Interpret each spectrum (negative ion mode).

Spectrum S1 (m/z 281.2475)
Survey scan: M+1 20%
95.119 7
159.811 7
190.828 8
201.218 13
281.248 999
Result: Ion formula probably C18H33O2-. Elutes at 346 s. CE 30.

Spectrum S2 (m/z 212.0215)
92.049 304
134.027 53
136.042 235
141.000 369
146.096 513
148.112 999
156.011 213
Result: Not annotated. The spectrum may be mixed. Elutes at 346 s. CE 30.

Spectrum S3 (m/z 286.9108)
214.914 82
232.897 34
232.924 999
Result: Likely inorganic or metal-containing ion. This scan alone may not settle the call. Elutes at 346 s. CE 30.

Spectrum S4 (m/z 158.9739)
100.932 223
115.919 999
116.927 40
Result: Likely inorganic or metal-containing ion. Elutes at 346 s. CE 30.

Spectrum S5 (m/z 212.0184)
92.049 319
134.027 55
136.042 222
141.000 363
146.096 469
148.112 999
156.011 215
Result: No annotation. The spectrum may be mixed. Elutes at 347 s. CE 30.

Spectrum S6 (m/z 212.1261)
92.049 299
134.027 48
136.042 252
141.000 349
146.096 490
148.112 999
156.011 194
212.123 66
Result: No annotation. The spectrum may be mixed. Elutes at 347 s. CE 30.

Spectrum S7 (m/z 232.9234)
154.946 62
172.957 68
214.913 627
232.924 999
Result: Likely inorganic or metal-containing ion. Elutes at 347 s. CE 30.

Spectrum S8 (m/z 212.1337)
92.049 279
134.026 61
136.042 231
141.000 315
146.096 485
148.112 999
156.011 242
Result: No confident match or formula. The spectrum may be mixed. Elutes at 347 s. CE 30.

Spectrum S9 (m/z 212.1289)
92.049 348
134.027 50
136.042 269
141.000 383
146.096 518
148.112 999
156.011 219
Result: Mass differences fit CH2O2 + H2O to 148.112. The spectrum may be mixed. Elutes at 348 s. CE 30.

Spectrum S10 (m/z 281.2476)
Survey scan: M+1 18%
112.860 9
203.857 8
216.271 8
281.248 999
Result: The ion is C18H33O2-. Elutes at 348 s. CE 30.

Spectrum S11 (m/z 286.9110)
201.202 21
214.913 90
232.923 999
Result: Likely inorganic or metal-containing ion. This scan alone may not settle the call. Elutes at 348 s. CE 30.

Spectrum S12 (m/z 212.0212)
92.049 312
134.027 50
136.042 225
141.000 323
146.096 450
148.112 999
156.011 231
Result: Unassigned. The spectrum may be mixed. Elutes at 349 s. CE 30.

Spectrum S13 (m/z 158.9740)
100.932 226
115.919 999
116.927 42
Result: Likely inorganic or metal-containing ion. Elutes at 349 s. CE 30.

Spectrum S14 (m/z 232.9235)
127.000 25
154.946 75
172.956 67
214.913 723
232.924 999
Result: Likely inorganic or metal-containing ion. Elutes at 350 s. CE 30.

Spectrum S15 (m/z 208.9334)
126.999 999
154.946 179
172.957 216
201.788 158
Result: Likely inorganic or metal-containing ion. This scan alone may not settle the call. Elutes at 350 s. CE 30.

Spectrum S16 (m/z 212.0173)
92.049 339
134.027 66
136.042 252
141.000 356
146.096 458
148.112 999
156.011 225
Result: No annotation. Elutes at 350 s. CE 30.

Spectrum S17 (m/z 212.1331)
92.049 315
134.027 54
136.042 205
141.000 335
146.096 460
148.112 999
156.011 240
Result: No annotation. The spectrum may be mixed. Elutes at 350 s. CE 30.

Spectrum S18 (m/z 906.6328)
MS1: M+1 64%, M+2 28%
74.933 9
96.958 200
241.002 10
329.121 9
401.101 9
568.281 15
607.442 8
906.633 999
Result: The ion is C48H92NO12S-. Elutes at 351 s. CE 30.

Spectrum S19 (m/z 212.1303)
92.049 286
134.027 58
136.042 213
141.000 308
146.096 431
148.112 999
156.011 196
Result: No confident match or formula. The spectrum may be mixed. Elutes at 351 s. CE 30.

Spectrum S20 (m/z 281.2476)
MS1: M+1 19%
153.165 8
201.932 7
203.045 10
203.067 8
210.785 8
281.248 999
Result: The ion is C18H33O2-. Elutes at 351 s. CE 30.

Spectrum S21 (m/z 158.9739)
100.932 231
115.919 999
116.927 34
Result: Likely inorganic or metal-containing ion. Elutes at 352 s. CE 30.

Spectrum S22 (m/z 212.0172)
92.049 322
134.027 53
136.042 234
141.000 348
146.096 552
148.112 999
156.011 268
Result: Unassigned. The spectrum may be mixed. Elutes at 352 s. CE 30.

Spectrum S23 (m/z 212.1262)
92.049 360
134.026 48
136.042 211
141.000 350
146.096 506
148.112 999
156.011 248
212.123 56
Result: No annotation. The spectrum may be mixed. Elutes at 352 s. CE 30.

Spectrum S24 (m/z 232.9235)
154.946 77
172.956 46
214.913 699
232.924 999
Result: Likely inorganic or metal-containing ion. Elutes at 352 s. CE 30.

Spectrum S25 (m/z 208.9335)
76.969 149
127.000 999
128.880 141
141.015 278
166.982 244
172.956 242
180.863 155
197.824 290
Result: Likely inorganic or metal-containing ion. This scan alone may not settle the call. Elutes at 352 s. CE 30.

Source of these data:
Instrument: Thermo Q Exactive Plus Orbitrap
Sample: run type: pooled QC; method: CSH, negative mode; material: Jejunum
Project: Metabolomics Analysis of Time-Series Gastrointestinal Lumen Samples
